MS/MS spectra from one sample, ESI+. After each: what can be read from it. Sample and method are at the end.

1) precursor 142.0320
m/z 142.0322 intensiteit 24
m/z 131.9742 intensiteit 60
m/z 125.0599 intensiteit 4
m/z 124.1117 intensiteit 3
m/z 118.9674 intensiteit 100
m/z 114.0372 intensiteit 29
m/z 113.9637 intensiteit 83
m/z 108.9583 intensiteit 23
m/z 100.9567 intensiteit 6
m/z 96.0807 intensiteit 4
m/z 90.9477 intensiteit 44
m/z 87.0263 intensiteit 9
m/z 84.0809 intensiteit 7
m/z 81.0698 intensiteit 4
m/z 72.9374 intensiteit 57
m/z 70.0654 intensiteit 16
Probably not a sample metabolite as such: chromium adduct ion, CrC4H12NO+. Retention time: 574 s.

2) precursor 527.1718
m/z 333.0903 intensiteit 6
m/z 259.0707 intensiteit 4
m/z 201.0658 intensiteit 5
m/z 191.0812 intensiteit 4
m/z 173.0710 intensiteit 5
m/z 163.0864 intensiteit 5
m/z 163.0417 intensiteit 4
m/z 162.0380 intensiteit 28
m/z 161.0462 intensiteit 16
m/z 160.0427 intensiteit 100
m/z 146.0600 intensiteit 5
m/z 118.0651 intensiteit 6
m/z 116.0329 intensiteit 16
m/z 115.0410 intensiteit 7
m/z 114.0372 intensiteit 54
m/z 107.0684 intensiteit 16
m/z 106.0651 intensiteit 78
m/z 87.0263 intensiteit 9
Small ions: 118.0651 C8H8N+, 106.0651 C7H8N+. Retention time: 586 s.

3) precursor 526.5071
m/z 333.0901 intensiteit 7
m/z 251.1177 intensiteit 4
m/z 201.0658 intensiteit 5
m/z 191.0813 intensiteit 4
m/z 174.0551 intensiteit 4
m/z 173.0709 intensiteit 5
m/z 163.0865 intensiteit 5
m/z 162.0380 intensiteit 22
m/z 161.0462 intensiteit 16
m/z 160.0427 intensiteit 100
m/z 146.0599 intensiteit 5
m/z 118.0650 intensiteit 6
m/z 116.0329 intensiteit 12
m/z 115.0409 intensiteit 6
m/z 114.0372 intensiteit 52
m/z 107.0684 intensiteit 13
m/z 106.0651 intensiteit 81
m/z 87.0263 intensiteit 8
Small ions: 118.0650 C8H8N+, 106.0651 C7H8N+. Retention time: 586 s.

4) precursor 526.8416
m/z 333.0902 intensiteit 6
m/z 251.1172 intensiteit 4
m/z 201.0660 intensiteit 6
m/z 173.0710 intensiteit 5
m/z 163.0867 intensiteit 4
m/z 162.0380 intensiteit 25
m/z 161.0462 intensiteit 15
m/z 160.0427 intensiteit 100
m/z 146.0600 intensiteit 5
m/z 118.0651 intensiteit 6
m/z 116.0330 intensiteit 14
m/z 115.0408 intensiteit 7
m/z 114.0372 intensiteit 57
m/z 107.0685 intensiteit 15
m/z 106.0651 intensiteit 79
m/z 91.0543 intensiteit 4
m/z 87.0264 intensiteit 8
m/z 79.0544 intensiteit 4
Small ions: 118.0651 C8H8N+, 106.0651 C7H8N+. Retention time: 587 s.

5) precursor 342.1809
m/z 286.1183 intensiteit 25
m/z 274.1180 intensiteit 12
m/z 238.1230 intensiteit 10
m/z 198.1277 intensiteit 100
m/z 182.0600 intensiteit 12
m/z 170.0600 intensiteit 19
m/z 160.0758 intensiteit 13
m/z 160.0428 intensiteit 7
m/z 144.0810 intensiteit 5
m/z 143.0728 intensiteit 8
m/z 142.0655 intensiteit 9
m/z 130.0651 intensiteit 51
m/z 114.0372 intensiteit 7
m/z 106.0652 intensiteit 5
Formula candidates: C19H24N3O3+, score 0.77. The first would be C19H23N3O3 as [M+H]+. Under C19H24N3O3+: main product ions: 286.1183 C15H16N3O3+, 274.1180 C14H16N3O3+, 238.1230 C16H16NO+, 198.1277 C14H16N+, 182.0600 C12H8NO+, 170.0600 C11H8NO+, 160.0758 C10H10NO+, 144.0810 C10H10N+, 142.0655 C10H8N+, 130.0651 C9H8N+, 106.0652 C7H8N+. Losses from the precursor: C4H8 to 286.1183, C5H8 to 274.1180. Retention time: 595 s.

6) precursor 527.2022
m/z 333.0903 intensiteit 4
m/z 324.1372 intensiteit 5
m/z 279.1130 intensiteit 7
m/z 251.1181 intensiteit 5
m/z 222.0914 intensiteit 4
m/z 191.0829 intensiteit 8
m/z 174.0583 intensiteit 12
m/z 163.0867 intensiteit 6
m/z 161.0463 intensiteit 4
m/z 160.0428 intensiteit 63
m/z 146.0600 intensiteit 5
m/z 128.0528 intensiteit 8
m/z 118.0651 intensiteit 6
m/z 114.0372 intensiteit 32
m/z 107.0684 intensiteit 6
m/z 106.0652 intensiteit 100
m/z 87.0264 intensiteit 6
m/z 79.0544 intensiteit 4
Small ions: 118.0651 C8H8N+, 106.0652 C7H8N+. Retention time: 600 s.

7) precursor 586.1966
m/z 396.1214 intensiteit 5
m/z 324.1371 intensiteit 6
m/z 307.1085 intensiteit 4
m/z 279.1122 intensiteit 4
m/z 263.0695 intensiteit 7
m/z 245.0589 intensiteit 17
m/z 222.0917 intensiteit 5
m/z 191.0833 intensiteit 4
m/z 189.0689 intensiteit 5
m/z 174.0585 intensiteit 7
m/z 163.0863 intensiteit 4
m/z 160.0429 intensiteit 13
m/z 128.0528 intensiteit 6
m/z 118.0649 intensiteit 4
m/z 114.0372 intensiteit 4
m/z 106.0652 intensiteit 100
Small ions: 106.0652 C7H8N+. Retention time: 603 s.

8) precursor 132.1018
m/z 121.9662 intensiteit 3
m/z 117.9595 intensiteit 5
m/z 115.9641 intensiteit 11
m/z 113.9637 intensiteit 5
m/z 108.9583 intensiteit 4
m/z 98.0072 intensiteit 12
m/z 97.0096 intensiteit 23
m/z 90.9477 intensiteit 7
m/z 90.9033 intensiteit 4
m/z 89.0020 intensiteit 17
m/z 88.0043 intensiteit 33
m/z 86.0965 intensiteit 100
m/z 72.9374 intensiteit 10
Ion C6H14NO2+, likely [M+H]+ of C6H13NO2; structure open. Much of the strong signal is not assigned to this ion. Retention time: 603 s.

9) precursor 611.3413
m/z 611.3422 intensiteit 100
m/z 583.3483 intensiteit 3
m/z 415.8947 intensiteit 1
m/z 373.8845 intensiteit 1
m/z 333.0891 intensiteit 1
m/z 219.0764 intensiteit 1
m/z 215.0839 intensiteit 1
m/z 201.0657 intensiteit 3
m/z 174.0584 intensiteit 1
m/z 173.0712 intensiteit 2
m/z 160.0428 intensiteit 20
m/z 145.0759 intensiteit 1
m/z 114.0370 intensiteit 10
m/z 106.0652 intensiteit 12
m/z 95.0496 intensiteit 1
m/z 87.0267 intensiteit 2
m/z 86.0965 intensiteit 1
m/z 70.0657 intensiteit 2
Losses from the precursor: CO to 583.3483. Small ions: 145.0759 C9H9N2+, 106.0652 C7H8N+, 70.0657 C4H8N+. Retention time: 604 s.

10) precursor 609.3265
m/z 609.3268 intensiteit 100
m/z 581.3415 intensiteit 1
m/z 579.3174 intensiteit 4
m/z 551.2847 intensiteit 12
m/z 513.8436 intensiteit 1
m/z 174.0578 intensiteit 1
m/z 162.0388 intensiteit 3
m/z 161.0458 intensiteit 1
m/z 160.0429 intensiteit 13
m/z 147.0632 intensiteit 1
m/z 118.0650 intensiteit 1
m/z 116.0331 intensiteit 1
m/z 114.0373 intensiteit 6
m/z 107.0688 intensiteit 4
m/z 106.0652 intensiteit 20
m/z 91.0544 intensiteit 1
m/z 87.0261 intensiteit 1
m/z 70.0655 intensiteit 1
Best ion formula, uncertain: C31H46N4NaO7+. This ion alone may not settle the call. Retention time: 607 s.
Annotated peaks: 609.3268: precursor; 579.3174: C30H44N4NaO6+ (loss of CH2O); 118.0650: C8H8N+; 106.0652: C7H8N+; 91.0544: C7H7+; 70.0655: C4H8N+

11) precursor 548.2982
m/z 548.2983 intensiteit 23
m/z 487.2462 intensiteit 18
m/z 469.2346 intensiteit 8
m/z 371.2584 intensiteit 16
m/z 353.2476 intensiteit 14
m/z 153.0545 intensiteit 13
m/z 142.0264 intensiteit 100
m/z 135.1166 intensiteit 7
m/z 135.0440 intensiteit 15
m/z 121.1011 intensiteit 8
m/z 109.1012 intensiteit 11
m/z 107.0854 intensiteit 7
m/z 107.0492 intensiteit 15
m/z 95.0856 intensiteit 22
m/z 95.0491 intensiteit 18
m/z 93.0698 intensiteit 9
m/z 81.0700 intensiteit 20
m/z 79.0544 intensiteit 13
Likely AKML D, CC1CCCC=CCCCCCCCCC(O)C(O)C2OC2C(OP(=O)(O)OCCN)CC=CC(=O)O1 (C26H46NO9P, [M+H]+). Retention time: 624 s.
Annotated peaks: 548.2983: precursor; 487.2462: C24H40O8P+ (loss of C2H7NO); 469.2346: C24H38O7P+ (loss of C2H9NO2); 371.2584: C24H35O3+; 353.2476: C24H33O2+; 153.0545: C8H9O3+; 142.0264: C2H9NO4P+; 135.1166: C10H15+; 135.0440: C8H7O2+; 121.1011: C9H13+; 109.1012: C8H13+; 107.0854: C8H11+; 107.0492: C7H7O+; 95.0856: C7H11+; 95.0491: C6H7O+; 93.0698: C7H9+; 81.0700: C6H9+; 79.0544: C6H7+
Ranked candidates for C26H46NO9P [M+H]+: AKML D, CC1CCCC=CCCCCCCCCC(O)C(O)C2OC2C(OP(=O)(O)OCCN)CC=CC(=O)O1, p=73%; none of these, p=27%

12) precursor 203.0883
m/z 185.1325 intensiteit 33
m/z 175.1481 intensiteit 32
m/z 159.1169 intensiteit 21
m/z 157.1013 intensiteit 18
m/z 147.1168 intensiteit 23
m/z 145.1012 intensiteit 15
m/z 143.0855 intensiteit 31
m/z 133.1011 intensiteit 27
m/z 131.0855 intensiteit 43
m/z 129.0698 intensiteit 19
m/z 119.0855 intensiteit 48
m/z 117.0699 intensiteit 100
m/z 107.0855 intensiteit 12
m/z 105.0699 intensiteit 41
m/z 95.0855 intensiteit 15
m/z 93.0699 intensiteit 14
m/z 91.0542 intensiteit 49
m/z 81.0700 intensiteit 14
Formula candidates: C13H15S+, score 0.28. Small ions: 157.1013 C12H13+, 145.1012 C11H13+, 143.0855 C11H11+, 131.0855 C10H11+, 129.0698 C10H9+, 119.0855 C9H11+, 117.0699 C9H9+, 105.0699 C8H9+, 93.0699 C7H9+, 91.0542 C7H7+. Possible markers: 91.0542 (benzyl or tropylium). Retention time: 636 s.

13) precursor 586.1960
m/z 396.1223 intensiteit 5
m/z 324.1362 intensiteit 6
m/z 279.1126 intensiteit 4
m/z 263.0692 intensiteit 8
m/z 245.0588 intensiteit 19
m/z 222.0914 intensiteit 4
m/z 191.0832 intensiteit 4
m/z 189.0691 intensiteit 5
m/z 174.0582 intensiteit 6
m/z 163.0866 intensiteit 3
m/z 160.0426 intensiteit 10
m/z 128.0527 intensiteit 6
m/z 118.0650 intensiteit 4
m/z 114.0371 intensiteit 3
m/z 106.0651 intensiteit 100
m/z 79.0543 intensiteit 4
Small ions: 106.0651 C7H8N+. Retention time: 638 s.

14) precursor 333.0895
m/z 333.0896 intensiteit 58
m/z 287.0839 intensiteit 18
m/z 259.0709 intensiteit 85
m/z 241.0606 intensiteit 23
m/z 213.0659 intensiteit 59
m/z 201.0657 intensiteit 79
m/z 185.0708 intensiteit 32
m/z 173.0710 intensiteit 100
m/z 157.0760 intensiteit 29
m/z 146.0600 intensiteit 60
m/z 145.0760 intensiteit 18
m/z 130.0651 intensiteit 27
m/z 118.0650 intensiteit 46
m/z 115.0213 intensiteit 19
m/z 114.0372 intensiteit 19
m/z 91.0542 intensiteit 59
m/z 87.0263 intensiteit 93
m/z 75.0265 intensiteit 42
Best ion formula, uncertain: C16H17N2O4S+. Possibly formed in the source. Retention time: 638 s.
Annotated peaks: 333.0896: precursor; 287.0839: C15H15N2O2S+ (loss of CH2O2); 259.0709: C13H11N2O4+ (loss of C3H6S); 241.0606: C13H9N2O3+ (loss of C3H8OS); 213.0659: C12H9N2O2+; 201.0657: C11H9N2O2+; 185.0708: C11H9N2O+; 173.0710: C10H9N2O+; 157.0760: C10H9N2+; 146.0600: C9H8NO+; 145.0760: C9H9N2+; 130.0651: C9H8N+; 118.0650: C8H8N+; 115.0213: C5H7OS+; 114.0372: C5H8NS+; 91.0542: C7H7+; 87.0263: C4H7S+; 75.0265: C3H7S+

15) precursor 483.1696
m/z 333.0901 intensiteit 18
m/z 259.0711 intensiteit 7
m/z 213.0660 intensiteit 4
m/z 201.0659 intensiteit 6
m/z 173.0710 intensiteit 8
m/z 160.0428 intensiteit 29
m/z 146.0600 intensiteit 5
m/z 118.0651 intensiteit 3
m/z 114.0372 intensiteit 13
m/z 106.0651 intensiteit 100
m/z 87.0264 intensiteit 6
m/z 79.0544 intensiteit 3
Tentatively CC1(C)SC2C(NC(=O)C(NC(=O)C(N)c3ccccc3)c3ccccc3)C(=O)N2C1C(=O)O or a related isomer (C24H26N4O5S, [M+H]+). Likely class: Peptidomimetics. Retention time: 640 s.
Annotated peaks: 333.0901: C16H17N2O4S+; 259.0711: C13H11N2O4+; 173.0710: C10H9N2O+; 160.0428: C6H10NO2S+; 146.0600: C9H8NO+; 114.0372: C5H8NS+; 106.0651: C7H8N+; 87.0264: C4H7S+
Ranked candidates for C24H26N4O5S [M+H]+: CC1(C)SC2C(NC(=O)C(NC(=O)C(N)c3ccccc3)c3ccccc3)C(=O)N2C1C(=O)O, p=39%; CC1(C)SC2C(NC(=O)C(N)c3ccccc3)C(=O)N2C1C(=O)NC(C(=O)O)c1ccccc1, p=8%; none of these, p=53%

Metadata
Source: Ampelomyces
Instrument: Q Exactive
Preparation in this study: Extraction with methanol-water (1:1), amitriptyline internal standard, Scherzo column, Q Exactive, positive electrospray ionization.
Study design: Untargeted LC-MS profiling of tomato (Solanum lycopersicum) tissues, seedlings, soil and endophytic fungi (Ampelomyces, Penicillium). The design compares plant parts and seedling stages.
Material: fungal Filtrate
Extract: methanol-water (1:1)
Method: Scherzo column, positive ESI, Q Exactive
Dataset: Tomato Endophyte Positive Mode
